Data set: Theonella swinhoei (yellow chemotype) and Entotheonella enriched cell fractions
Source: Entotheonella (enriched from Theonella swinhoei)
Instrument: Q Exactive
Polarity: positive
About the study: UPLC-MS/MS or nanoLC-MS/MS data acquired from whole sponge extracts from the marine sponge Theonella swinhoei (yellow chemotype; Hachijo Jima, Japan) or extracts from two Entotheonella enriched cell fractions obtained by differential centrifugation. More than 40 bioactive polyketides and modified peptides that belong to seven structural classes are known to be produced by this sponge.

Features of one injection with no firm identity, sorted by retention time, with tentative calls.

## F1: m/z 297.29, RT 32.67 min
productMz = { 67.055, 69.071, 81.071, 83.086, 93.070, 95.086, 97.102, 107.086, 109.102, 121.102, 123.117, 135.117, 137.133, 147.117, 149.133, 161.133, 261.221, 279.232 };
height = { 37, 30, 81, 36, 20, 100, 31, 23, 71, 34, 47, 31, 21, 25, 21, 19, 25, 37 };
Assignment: By mass alone: 137.133 C10H17+, 123.117 C9H15+, 109.102 C8H13+, 97.102 C7H13+, 95.086 C7H11+, 93.070 C7H9+, 83.086 C6H11+, 81.071 C6H9+, 69.071 C5H9+, 67.055 C5H7+. No formula scored well. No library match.

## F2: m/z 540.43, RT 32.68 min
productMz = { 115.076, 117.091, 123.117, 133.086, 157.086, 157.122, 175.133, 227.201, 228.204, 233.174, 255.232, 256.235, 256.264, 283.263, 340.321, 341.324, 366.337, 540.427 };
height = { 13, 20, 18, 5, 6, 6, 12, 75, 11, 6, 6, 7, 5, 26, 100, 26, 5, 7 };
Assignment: By mass alone: 123.117 C9H15+, 117.091 C6H13O2+, 115.076 C6H11O2+. No formula scored well. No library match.

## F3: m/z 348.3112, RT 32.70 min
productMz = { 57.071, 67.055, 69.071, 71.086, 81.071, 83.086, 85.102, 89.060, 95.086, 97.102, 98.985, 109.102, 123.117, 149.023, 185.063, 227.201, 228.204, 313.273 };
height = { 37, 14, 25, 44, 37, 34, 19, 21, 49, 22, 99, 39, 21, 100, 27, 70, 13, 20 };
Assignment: By mass alone: 123.117 C9H15+, 109.102 C8H13+, 97.102 C7H13+, 95.086 C7H11+, 89.060 C4H9O2+, 85.102 C6H13+, 83.086 C6H11+, 81.071 C6H9+, 71.086 C5H11+, 69.071 C5H9+, 67.055 C5H7+. Possible markers: 89.060 (polyethylene glycol unit). No formula scored well. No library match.

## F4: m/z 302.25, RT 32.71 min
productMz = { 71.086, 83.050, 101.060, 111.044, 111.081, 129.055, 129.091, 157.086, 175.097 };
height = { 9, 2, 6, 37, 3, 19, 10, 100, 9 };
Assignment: By mass alone: 101.060 C5H9O2+, 71.086 C5H11+. No formula scored well. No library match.

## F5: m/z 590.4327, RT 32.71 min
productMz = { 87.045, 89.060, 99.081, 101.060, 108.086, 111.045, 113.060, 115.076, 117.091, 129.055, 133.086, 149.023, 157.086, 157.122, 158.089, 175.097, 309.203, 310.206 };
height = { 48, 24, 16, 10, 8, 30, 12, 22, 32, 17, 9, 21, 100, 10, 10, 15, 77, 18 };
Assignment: By mass alone: 129.055 C6H9O3+, 117.091 C6H13O2+, 115.076 C6H11O2+, 113.060 C6H9O2+, 111.045 C6H7O2+, 101.060 C5H9O2+, 99.081 C6H11O+, 89.060 C4H9O2+, 87.045 C4H7O2+. Possible markers: 89.060 (polyethylene glycol unit). No formula scored well. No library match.

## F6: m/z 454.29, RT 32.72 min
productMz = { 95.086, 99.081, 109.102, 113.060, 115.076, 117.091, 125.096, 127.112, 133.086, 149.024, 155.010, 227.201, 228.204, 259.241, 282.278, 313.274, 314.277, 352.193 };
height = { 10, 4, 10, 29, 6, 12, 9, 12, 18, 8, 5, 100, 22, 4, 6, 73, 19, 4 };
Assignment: By mass alone: 127.112 C8H15O+, 125.096 C8H13O+, 117.091 C6H13O2+, 115.076 C6H11O2+, 113.060 C6H9O2+, 109.102 C8H13+, 95.086 C7H11+. No formula scored well. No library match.

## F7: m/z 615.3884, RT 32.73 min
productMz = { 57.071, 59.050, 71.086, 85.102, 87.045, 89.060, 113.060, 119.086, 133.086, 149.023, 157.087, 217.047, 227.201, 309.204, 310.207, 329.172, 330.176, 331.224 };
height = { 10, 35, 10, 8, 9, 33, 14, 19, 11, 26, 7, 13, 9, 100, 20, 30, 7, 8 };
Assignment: By mass alone: 157.087 C8H13O3+, 119.086 C9H11+, 113.060 C6H9O2+, 89.060 C4H9O2+, 87.045 C4H7O2+, 85.102 C6H13+, 71.086 C5H11+. Possible markers: 89.060 (polyethylene glycol unit). No formula scored well. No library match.

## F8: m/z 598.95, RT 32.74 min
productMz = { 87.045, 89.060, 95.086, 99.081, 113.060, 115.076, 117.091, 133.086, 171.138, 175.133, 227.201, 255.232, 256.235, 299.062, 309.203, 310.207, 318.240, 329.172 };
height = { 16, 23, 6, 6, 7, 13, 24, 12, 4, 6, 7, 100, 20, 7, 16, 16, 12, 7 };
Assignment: By mass alone: 117.091 C6H13O2+, 115.076 C6H11O2+, 113.060 C6H9O2+, 99.081 C6H11O+, 95.086 C7H11+, 89.060 C4H9O2+, 87.045 C4H7O2+. Possible markers: 89.060 (polyethylene glycol unit). No formula scored well. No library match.

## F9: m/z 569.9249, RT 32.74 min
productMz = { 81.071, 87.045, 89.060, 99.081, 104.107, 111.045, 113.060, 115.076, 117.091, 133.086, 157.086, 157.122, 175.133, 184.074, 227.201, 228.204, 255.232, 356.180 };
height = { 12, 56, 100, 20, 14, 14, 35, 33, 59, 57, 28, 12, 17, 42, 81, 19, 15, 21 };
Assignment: By mass alone: 117.091 C6H13O2+, 115.076 C6H11O2+, 113.060 C6H9O2+, 111.045 C6H7O2+, 104.107 C5H14NO+, 99.081 C6H11O+, 89.060 C4H9O2+, 87.045 C4H7O2+, 81.071 C6H9+. Possible markers: 89.060 (polyethylene glycol unit). No formula scored well. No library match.

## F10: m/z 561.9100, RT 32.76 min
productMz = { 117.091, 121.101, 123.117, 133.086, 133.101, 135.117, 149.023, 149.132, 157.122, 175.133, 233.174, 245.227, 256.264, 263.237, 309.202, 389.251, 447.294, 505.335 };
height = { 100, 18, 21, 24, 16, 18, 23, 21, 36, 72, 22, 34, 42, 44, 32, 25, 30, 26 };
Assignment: By mass alone: 135.117 C10H15+, 123.117 C9H15+, 121.101 C9H13+, 117.091 C6H13O2+. No formula scored well. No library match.

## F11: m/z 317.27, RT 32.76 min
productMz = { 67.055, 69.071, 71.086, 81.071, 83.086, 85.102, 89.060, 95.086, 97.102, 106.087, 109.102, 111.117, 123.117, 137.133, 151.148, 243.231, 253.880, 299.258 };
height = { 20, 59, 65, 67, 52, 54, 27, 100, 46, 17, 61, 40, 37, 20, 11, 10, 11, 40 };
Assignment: By mass alone: 111.117 C8H15+, 109.102 C8H13+, 106.087 C4H12NO2+, 97.102 C7H13+, 95.086 C7H11+, 89.060 C4H9O2+, 85.102 C6H13+, 83.086 C6H11+, 81.071 C6H9+, 71.086 C5H11+, 69.071 C5H9+, 67.055 C5H7+. Possible markers: 89.060 (polyethylene glycol unit). No formula scored well. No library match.

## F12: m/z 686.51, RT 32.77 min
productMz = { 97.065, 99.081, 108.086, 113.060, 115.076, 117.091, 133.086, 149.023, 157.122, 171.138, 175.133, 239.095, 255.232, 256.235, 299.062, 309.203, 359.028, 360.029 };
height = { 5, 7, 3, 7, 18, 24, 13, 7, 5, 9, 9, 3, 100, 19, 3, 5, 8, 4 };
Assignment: By mass alone: 117.091 C6H13O2+, 115.076 C6H11O2+, 113.060 C6H9O2+, 99.081 C6H11O+. No formula scored well. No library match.

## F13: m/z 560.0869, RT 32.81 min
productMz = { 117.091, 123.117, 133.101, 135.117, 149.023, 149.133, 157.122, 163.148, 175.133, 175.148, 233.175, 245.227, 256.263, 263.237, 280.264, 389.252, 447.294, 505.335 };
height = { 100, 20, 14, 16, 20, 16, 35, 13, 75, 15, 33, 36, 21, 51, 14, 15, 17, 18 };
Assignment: By mass alone: 163.148 C12H19+, 149.133 C11H17+, 135.117 C10H15+, 123.117 C9H15+, 117.091 C6H13O2+. No formula scored well. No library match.

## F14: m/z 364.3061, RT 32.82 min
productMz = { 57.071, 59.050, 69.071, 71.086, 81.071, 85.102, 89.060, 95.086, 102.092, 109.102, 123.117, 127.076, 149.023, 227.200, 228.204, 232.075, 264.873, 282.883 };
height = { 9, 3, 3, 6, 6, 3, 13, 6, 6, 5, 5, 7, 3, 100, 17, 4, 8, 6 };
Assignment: By mass alone: 127.076 C7H11O2+, 102.092 C5H12NO+, 95.086 C7H11+, 89.060 C4H9O2+, 81.071 C6H9+, 71.086 C5H11+, 57.071 C4H9+. No formula scored well. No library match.

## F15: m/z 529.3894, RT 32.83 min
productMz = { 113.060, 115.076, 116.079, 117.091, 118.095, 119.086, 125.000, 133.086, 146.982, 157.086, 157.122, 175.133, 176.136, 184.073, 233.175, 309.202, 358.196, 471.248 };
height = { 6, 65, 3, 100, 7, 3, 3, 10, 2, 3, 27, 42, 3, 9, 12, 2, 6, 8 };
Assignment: By mass alone: 117.091 C6H13O2+, 115.076 C6H11O2+, 113.060 C6H9O2+. No formula scored well. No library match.

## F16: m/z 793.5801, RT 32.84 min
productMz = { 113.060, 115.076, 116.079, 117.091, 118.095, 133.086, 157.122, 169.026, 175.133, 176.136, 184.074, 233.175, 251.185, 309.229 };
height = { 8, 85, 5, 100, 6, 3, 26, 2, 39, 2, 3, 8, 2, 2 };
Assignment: By mass alone: 117.091 C6H13O2+, 115.076 C6H11O2+, 113.060 C6H9O2+. No formula scored well. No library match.

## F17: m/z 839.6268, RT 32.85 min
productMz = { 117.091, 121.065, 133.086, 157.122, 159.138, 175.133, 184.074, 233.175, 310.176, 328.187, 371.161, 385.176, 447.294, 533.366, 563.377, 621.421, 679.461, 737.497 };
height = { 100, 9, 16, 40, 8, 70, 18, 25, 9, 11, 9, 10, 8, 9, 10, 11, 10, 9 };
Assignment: By mass alone: 159.138 C9H19O2+, 121.065 C8H9O+, 117.091 C6H13O2+. No formula scored well. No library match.

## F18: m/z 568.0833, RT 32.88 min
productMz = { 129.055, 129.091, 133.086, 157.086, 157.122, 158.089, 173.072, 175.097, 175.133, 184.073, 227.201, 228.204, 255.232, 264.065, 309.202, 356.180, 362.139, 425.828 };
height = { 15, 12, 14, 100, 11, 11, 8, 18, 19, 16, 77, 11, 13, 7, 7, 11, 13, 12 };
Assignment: By mass alone: 129.091 C7H13O2+, 129.055 C6H9O3+. No formula scored well. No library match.

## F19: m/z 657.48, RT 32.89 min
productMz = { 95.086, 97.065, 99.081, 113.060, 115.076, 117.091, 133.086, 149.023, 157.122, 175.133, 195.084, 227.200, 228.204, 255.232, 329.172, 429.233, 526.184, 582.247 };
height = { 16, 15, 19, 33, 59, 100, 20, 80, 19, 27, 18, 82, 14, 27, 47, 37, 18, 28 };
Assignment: By mass alone: 117.091 C6H13O2+, 115.076 C6H11O2+, 113.060 C6H9O2+, 99.081 C6H11O+, 97.065 C6H9O+, 95.086 C7H11+. No formula scored well. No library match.

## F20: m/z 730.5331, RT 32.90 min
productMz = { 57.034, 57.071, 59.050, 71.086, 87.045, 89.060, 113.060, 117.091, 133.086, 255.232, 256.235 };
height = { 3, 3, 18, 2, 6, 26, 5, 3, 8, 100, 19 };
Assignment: By mass alone: 113.060 C6H9O2+, 89.060 C4H9O2+, 87.045 C4H7O2+. Possible markers: 89.060 (polyethylene glycol unit). No formula scored well. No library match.

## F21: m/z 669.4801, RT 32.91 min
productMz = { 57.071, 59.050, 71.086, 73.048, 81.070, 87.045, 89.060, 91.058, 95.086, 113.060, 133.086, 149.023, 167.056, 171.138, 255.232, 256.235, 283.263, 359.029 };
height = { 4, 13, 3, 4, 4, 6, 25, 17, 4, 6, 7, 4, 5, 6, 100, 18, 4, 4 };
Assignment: By mass alone: 113.060 C6H9O2+, 89.060 C4H9O2+, 87.045 C4H7O2+, 59.050 C3H7O+. Possible markers: 89.060 (polyethylene glycol unit). No formula scored well. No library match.

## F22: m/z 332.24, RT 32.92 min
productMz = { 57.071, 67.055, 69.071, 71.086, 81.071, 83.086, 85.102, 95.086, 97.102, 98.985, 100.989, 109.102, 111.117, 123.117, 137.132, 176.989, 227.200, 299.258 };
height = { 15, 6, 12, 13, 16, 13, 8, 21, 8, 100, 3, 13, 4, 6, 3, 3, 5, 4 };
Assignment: By mass alone: 123.117 C9H15+, 109.102 C8H13+, 97.102 C7H13+, 95.086 C7H11+, 85.102 C6H13+, 83.086 C6H11+, 81.071 C6H9+, 71.086 C5H11+, 69.071 C5H9+, 67.055 C5H7+. No formula scored well. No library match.

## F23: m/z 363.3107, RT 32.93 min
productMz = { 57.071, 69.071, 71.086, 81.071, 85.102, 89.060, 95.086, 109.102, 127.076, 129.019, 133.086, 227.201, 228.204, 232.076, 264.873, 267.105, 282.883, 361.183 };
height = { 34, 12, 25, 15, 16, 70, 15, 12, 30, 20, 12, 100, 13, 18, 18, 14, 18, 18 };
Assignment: By mass alone: 127.076 C7H11O2+, 109.102 C8H13+, 95.086 C7H11+, 89.060 C4H9O2+, 85.102 C6H13+, 81.071 C6H9+, 71.086 C5H11+, 69.071 C5H9+. Possible markers: 89.060 (polyethylene glycol unit). No formula scored well. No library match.

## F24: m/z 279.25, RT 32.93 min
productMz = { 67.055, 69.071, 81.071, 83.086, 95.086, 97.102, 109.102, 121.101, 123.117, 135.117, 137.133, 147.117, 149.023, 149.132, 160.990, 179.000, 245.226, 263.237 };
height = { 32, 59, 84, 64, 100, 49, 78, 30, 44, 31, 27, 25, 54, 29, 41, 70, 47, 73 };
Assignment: By mass alone: 69.071 C5H9+, 67.055 C5H7+. No formula scored well. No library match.

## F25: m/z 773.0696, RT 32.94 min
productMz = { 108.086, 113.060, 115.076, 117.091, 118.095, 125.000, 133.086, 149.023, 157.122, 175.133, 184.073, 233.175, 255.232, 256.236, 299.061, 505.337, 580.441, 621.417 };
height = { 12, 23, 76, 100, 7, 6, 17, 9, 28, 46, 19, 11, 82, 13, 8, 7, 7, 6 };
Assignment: By mass alone: 117.091 C6H13O2+, 115.076 C6H11O2+, 113.060 C6H9O2+. No formula scored well. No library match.
